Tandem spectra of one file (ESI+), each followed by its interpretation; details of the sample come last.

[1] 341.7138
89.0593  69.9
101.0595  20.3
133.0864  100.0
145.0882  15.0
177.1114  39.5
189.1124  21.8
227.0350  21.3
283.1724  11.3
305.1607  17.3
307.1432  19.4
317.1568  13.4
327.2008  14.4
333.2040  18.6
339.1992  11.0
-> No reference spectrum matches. No formula scored well. Low-mass fragments fit 89.0593 C4H9O2+. Eluted at 2.9 min.

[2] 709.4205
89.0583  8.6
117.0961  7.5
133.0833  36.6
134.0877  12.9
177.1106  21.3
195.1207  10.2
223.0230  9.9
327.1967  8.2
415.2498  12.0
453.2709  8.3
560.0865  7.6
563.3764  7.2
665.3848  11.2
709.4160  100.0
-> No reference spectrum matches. No formula scored well. Low-mass fragments fit 89.0583 C4H9O2+. Eluted at 3.0 min.

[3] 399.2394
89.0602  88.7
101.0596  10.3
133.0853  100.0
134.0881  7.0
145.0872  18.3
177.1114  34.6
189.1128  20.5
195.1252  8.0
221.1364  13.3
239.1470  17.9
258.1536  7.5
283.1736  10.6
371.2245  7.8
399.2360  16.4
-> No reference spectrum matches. No formula scored well. Low-mass fragments fit 89.0602 C4H9O2+. Eluted at 3.1 min.

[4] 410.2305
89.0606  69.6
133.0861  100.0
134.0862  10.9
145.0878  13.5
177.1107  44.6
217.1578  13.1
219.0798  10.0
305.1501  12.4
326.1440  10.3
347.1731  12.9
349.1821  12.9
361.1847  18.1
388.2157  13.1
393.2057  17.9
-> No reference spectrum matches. No formula scored well. Neutral losses: NH3 to 393.2057. Low-mass fragments fit 89.0606 C4H9O2+. Eluted at 3.1 min.

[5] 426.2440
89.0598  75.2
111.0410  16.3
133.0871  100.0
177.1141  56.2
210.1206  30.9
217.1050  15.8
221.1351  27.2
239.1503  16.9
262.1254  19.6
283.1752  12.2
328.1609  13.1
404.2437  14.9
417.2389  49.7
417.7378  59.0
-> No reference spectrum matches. No formula scored well. Low-mass fragments fit 89.0598 C4H9O2+. Eluted at 3.3 min.

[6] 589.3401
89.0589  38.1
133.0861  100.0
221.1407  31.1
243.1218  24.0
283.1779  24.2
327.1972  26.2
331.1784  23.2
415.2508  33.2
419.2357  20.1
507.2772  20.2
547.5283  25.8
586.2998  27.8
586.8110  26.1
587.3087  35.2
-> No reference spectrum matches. No formula scored well. Low-mass fragments fit 89.0589 C4H9O2+. Eluted at 3.3 min.

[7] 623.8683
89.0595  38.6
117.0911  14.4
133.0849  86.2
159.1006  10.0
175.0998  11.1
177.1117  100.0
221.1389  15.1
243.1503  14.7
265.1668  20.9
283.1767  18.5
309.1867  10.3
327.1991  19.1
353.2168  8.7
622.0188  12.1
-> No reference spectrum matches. No formula scored well. Low-mass fragments fit 89.0595 C4H9O2+. Eluted at 3.7 min.

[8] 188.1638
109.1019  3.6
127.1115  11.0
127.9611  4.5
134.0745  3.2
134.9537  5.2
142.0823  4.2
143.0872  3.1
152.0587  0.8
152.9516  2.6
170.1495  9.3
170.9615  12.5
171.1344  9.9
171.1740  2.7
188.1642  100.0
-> Ion formula probably C10H22NO2+. Eluted at 3.7 min.

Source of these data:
Organism or sample type: Homo sapiens
Acquired on: maXis
Material: facial skin swab
Method: C18 reverse phase, ESI positive, maXis
Clinical group: healthy
Extract: ethanol-water 1:1
Project: Shiseido skin samples
MassIVE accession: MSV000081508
